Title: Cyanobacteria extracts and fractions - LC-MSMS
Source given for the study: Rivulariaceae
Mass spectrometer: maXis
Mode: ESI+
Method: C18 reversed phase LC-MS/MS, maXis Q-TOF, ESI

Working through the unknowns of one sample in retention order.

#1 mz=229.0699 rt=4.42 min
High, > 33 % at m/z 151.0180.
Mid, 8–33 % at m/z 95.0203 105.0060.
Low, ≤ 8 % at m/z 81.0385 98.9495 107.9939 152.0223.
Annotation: Tentative formulas, best first: C14H13OS+, score 0.10.

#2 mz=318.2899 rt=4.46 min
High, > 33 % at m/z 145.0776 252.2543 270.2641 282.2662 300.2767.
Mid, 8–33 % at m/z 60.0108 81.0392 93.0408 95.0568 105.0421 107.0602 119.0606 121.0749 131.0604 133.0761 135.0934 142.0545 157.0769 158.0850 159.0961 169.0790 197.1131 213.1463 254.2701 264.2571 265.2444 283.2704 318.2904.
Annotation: Precursor loses H2O to 300.2767, 2 H2O to 282.2662, 3 H2O to 264.2571, CH2O2 + H2O to 254.2701.

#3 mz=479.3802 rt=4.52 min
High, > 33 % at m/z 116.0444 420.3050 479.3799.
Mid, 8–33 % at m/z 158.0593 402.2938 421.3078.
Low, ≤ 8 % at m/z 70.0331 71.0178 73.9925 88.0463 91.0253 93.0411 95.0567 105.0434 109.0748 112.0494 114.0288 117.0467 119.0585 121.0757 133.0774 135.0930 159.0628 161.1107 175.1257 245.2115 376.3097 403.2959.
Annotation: Precursor loses C3H9N to 420.3050.

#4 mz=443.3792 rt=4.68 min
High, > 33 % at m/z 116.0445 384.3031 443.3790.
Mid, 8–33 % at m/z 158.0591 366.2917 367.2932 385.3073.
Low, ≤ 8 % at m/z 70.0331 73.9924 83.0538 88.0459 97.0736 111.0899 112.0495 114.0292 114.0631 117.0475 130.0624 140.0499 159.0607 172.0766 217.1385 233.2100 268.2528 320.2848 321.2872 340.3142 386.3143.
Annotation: Precursor loses C3H9N to 384.3031.

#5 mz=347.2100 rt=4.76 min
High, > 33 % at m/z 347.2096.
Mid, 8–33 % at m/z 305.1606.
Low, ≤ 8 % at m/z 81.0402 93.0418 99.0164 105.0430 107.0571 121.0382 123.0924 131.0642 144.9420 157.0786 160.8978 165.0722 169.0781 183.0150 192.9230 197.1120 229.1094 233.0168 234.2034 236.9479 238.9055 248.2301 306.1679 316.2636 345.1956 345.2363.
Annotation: Precursor loses C3H6 to 305.1606.

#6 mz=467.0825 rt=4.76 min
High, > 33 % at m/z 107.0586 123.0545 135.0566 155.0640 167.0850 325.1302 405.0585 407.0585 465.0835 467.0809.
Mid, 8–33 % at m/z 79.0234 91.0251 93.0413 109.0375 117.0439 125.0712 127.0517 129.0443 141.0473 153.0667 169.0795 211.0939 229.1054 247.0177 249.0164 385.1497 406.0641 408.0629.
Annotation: Precursor loses C2H4O2 to 407.0585.

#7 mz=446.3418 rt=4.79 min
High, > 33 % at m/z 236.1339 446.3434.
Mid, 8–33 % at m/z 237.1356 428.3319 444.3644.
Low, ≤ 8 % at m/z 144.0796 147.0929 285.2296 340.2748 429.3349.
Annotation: Tentative formulas, best first: C24H49NO4P+, score 0.32.

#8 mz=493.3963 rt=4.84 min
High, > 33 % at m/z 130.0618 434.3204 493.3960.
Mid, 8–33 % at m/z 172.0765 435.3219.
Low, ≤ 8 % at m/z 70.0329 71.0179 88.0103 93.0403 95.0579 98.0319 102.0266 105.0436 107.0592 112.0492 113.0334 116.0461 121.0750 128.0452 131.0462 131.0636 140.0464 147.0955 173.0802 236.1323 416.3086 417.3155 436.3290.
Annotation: Precursor loses C3H9N to 434.3204.

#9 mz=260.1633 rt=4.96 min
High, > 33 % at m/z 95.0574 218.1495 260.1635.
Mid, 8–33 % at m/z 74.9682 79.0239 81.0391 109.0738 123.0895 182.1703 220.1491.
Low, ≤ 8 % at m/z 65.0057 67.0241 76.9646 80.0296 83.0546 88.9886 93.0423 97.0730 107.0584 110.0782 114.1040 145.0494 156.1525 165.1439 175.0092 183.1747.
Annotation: Precursor loses C2H2O to 218.1495, C6H10O4 to 114.1040.

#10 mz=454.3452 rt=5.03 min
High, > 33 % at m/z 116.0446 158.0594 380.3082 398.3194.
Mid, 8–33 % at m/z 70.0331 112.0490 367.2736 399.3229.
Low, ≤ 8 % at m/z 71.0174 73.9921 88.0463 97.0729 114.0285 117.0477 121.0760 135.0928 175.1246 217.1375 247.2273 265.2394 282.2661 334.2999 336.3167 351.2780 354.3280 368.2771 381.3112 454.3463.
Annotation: Tentative formulas, best first: C28H44N3O2+, score 0.18.

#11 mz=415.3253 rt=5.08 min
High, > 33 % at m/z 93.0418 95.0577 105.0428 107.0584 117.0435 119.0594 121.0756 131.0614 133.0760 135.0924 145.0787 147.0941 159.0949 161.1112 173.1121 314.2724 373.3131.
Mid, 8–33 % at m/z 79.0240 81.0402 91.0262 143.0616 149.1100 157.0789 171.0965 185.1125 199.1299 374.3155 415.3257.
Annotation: Precursor loses C2H2O to 373.3131.

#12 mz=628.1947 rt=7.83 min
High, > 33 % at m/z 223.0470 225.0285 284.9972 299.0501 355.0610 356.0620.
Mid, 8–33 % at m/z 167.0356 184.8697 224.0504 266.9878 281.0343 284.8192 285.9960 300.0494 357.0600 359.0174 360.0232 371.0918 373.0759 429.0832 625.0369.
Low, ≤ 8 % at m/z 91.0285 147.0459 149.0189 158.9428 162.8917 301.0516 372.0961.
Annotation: Ion formula probably C27H34NO16+. Another ion of the same compound would help confirm this.

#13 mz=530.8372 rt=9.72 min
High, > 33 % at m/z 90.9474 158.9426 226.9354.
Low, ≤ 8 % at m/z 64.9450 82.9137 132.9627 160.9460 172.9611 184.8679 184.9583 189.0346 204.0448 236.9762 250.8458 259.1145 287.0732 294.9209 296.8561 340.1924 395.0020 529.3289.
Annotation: Reads as inorganic or metal-containing ion.

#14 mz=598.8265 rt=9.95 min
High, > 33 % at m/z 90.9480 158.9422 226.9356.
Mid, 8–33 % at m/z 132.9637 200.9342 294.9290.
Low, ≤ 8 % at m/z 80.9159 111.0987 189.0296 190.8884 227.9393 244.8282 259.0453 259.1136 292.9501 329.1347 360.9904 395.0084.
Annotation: Reads as inorganic or metal-containing ion.

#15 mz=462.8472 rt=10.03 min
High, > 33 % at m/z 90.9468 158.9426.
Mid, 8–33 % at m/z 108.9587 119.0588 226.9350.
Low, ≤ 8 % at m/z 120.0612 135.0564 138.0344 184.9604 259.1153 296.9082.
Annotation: Reads as inorganic or metal-containing ion.
